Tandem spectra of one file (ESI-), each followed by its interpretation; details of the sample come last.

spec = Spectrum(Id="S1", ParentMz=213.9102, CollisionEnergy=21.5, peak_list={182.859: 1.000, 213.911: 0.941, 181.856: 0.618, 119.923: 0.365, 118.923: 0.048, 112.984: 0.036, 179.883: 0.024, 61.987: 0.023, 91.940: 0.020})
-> Reads as inorganic or metal-containing ion. (p = 0.80). Observed at 30.0 min.

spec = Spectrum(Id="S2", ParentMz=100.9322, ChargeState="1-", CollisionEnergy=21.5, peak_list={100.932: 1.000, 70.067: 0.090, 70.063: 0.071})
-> Reads as inorganic or metal-containing ion. This scan alone may not settle the call. (p = 0.78). Observed at 30.0 min.

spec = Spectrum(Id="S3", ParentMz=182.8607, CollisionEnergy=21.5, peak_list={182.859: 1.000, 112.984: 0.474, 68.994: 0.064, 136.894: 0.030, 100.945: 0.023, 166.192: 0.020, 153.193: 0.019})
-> Reads as inorganic or metal-containing ion. (p = 0.80) The spectrum may be mixed. Observed at 30.0 min.

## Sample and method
Sample origin: Solanum lycopersicum
Instrument: Thermo Q Exactive Plus Orbitrap
Study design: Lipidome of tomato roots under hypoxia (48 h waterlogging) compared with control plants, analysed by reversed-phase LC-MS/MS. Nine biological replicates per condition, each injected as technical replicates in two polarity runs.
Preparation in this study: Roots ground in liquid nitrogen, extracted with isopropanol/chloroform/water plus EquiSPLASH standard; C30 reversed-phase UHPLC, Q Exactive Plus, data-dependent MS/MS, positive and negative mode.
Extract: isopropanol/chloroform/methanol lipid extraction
Method: C30 reversed phase, negative mode
Treatment: control (no waterlogging)
Strain: Moneymaker
Material: roots
Title: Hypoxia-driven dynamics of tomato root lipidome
